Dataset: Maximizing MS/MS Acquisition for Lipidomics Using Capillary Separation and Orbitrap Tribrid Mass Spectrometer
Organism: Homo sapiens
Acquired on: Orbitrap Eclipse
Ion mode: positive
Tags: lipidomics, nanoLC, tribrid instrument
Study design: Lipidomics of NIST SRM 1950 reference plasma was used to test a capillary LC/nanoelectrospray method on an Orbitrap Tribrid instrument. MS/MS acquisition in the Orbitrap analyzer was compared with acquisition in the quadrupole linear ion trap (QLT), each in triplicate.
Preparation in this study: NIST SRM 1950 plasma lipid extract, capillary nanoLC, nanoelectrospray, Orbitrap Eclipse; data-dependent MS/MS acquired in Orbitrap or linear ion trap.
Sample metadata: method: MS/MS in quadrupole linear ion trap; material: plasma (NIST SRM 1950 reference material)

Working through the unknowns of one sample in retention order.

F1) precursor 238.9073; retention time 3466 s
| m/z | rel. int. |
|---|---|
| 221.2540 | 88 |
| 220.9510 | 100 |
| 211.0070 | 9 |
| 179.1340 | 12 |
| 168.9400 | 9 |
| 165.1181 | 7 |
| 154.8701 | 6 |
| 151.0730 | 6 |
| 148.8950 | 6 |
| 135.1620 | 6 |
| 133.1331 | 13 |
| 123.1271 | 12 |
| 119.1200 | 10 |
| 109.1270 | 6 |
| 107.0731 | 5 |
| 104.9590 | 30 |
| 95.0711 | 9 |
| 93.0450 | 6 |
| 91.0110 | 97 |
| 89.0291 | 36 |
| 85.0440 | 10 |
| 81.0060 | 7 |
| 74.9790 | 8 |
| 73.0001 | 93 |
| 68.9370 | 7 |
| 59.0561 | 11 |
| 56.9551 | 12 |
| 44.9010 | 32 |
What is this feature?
Not annotated.

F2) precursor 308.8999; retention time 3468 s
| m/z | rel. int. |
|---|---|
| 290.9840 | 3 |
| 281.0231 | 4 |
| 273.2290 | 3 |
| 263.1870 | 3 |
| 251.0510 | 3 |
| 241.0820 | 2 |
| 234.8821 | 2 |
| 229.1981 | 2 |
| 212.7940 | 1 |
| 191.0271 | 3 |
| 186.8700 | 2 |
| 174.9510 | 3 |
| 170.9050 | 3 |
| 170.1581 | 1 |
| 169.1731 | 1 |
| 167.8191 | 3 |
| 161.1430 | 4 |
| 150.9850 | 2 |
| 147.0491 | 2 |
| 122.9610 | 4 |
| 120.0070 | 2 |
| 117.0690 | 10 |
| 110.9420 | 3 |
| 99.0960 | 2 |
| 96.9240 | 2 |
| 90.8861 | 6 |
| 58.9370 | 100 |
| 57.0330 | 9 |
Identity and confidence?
No annotation.

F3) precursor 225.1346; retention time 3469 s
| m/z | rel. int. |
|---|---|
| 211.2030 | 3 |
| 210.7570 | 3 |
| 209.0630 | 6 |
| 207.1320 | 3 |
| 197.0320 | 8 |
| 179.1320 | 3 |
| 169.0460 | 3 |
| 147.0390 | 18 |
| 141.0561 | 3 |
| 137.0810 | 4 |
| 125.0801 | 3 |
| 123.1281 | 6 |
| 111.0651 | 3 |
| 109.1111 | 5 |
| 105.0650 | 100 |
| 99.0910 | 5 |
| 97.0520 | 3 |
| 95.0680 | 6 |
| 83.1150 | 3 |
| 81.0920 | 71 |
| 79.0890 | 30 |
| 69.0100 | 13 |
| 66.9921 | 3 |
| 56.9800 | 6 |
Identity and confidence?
No confident match or formula.

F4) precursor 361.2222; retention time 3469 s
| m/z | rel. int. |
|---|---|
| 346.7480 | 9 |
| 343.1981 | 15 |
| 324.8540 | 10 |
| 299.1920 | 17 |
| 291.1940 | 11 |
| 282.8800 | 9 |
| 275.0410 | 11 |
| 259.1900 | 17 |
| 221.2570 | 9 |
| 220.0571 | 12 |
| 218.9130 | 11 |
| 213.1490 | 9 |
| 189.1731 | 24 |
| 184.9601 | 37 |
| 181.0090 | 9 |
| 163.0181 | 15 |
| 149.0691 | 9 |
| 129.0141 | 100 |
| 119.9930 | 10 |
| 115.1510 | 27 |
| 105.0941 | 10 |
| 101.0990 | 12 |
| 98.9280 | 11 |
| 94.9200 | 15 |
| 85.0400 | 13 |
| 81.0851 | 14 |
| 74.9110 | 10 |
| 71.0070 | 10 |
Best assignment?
Tentative composition C18H33O7+. Some main peaks are unassigned, so the spectrum may be mixed.

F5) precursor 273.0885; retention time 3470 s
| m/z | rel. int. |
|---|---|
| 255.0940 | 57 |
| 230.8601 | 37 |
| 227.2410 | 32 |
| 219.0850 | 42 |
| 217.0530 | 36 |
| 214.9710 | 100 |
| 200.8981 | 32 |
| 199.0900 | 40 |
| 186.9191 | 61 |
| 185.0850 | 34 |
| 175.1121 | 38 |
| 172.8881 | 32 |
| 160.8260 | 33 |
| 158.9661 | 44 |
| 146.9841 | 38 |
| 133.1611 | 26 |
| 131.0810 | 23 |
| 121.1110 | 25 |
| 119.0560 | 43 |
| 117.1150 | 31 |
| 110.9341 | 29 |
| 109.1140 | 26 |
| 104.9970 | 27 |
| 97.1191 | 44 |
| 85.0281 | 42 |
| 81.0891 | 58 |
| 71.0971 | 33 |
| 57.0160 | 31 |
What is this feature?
Losses from the precursor: H3PO4 to 175.1121.

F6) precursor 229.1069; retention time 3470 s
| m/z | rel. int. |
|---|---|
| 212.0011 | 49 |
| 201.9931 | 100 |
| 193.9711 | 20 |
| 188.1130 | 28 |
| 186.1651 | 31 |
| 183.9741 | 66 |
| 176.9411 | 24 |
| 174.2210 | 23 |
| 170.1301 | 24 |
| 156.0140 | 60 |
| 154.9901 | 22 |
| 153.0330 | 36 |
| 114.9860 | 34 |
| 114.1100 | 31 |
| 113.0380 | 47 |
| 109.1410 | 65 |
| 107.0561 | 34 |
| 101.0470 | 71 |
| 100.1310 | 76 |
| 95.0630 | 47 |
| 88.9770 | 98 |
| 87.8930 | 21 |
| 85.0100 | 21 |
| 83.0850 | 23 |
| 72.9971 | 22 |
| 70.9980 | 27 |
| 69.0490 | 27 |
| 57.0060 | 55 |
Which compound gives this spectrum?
Unknown.

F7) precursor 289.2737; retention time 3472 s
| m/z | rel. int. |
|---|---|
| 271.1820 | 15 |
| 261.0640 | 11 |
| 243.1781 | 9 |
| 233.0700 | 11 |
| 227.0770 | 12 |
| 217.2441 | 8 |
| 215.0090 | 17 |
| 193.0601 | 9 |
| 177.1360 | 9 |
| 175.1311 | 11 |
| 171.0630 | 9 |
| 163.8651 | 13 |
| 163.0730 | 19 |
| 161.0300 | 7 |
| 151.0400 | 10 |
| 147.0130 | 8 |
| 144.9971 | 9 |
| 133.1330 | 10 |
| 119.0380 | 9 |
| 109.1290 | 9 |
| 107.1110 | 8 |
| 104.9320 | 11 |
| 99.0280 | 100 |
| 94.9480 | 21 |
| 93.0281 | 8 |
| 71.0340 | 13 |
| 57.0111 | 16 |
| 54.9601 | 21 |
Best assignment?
No annotation.

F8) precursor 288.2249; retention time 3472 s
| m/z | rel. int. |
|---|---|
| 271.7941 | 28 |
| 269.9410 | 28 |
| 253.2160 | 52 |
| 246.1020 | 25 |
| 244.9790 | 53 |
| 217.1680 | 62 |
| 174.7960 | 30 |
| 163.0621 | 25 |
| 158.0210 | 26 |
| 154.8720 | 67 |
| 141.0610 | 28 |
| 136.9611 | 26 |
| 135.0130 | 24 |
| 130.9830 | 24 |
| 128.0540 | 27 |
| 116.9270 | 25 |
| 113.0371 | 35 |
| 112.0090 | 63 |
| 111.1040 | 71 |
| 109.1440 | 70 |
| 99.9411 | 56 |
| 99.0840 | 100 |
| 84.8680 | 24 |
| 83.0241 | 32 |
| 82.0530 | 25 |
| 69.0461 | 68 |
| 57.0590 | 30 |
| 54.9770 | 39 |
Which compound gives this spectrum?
Not annotated.

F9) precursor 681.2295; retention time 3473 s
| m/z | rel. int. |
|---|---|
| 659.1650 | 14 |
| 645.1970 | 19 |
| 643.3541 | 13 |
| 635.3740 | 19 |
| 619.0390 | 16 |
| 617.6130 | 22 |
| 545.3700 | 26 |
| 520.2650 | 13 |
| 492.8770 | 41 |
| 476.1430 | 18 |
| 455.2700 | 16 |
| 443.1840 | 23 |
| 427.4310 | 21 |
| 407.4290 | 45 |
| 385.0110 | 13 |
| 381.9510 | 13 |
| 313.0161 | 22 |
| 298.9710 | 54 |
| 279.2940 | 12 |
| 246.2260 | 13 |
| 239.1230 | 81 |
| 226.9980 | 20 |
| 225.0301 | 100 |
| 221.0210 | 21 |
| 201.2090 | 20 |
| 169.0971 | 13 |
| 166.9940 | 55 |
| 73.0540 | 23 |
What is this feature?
Candidate ion formulas, none certain: C26H41N4O15S+ (score 0.11, explains 55%).

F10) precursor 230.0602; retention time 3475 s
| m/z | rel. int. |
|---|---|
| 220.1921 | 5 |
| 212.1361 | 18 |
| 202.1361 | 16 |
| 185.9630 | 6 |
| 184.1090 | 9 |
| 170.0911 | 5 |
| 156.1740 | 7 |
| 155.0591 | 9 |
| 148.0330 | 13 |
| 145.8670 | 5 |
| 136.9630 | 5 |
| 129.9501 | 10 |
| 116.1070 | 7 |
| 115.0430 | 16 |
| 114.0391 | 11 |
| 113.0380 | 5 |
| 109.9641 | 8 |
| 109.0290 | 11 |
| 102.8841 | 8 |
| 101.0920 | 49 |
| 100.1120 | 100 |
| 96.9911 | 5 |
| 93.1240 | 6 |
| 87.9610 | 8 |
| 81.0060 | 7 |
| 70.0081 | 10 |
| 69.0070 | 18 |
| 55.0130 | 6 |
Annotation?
Unassigned.

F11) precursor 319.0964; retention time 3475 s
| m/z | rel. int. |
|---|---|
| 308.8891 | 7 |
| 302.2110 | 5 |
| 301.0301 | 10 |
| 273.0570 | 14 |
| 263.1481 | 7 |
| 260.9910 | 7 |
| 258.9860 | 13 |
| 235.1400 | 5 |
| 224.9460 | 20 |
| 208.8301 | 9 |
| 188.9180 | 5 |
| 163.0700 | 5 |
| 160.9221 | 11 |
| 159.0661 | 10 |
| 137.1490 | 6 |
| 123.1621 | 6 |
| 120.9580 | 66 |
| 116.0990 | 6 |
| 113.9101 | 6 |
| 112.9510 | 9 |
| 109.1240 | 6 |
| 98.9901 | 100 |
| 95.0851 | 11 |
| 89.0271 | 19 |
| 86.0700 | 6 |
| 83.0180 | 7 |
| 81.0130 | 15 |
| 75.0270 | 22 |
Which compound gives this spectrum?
Not annotated.

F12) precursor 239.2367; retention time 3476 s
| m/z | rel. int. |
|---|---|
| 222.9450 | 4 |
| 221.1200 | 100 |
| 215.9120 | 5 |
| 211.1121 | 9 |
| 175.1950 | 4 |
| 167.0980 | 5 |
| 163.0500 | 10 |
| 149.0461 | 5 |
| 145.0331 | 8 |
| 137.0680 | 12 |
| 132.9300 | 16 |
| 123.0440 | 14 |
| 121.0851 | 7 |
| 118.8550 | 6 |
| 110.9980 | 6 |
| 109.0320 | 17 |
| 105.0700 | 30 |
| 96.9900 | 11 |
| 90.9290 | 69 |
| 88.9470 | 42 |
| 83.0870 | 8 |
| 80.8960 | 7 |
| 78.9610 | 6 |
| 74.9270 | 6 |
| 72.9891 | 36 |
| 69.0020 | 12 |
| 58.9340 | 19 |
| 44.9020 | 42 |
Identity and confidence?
Unassigned.

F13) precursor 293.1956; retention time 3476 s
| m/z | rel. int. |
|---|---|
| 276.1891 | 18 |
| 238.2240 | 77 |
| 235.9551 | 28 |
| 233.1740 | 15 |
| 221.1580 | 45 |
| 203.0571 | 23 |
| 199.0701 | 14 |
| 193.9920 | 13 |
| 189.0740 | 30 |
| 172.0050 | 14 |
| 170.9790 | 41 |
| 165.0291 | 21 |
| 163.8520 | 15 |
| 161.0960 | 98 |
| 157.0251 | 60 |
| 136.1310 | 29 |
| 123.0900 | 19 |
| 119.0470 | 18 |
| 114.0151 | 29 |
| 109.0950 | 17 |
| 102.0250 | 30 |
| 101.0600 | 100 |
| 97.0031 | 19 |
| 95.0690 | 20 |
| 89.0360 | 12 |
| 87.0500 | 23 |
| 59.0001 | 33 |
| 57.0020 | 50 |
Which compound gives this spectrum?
Tentative composition C14H29O6+. Some main peaks are unassigned, so the spectrum may be mixed.

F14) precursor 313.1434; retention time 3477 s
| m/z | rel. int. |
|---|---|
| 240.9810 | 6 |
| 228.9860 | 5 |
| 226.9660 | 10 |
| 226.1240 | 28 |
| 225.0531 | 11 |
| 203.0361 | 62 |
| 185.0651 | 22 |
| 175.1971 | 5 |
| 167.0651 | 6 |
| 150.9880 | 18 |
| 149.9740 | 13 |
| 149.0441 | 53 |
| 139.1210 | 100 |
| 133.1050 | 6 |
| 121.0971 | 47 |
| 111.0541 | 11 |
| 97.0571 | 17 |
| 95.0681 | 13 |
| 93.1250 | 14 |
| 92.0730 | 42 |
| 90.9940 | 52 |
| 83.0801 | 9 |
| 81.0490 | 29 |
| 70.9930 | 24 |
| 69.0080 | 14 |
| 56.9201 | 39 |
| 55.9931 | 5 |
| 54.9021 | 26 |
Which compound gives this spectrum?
Unknown.

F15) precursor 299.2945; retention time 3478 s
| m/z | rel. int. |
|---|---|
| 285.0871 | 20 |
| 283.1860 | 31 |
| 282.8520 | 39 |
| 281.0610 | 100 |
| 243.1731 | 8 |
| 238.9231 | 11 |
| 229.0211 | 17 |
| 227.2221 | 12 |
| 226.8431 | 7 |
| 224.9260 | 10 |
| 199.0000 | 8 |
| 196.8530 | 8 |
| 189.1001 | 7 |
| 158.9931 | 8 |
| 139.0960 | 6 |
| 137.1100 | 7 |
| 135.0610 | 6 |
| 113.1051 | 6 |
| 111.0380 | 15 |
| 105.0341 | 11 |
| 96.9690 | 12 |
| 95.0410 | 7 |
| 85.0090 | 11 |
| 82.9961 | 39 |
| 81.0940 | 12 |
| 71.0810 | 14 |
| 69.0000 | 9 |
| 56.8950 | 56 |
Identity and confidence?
Tentative composition C19H39O2+.

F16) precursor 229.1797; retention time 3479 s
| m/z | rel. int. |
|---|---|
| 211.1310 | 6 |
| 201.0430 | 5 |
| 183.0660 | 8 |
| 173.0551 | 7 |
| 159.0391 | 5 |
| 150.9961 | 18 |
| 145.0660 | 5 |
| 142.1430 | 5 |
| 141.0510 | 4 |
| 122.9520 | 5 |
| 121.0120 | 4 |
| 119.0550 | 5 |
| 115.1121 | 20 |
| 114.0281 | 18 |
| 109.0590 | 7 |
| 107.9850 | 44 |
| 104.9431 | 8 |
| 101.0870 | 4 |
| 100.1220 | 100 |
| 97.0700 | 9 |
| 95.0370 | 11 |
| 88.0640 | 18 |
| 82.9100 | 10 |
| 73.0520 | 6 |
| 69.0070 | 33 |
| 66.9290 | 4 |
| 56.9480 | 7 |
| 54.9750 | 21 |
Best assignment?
Tentative composition C13H25O3+. Some main peaks are unassigned, so the spectrum may be mixed.

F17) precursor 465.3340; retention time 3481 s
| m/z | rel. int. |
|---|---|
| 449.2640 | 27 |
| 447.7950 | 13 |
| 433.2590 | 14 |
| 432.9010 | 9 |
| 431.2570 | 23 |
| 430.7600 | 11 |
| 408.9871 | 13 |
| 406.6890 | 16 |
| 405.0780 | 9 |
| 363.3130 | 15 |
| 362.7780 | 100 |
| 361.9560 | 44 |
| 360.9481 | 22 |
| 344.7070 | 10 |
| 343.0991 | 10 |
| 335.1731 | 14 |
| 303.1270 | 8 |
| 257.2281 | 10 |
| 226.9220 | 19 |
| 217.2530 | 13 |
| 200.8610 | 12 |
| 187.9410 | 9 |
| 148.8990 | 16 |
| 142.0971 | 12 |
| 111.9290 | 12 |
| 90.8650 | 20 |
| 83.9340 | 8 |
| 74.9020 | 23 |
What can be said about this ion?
Unknown.

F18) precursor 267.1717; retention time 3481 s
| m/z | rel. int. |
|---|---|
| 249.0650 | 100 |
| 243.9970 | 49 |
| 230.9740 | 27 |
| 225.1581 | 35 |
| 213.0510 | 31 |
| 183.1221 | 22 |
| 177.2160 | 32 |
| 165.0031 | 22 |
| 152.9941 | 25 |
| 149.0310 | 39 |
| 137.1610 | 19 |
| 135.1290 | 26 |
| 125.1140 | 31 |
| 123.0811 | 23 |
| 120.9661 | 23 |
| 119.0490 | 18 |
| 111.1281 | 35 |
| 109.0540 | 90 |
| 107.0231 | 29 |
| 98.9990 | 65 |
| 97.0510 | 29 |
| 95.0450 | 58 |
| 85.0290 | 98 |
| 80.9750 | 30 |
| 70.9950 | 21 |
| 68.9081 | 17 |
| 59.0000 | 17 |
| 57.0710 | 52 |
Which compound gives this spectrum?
Losses from the precursor: C5H8O4 to 135.1290.

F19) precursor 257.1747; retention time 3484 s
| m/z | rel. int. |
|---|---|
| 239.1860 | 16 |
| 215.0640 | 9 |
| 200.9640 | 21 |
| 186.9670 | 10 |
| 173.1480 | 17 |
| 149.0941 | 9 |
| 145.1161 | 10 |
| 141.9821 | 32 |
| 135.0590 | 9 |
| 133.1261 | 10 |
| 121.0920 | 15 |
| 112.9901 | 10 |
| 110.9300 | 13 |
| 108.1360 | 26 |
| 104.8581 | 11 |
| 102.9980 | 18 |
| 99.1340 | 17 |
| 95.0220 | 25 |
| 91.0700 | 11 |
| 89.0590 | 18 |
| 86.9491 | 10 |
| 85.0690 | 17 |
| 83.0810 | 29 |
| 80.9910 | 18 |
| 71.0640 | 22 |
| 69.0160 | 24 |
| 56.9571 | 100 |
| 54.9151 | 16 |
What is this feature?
Unknown.
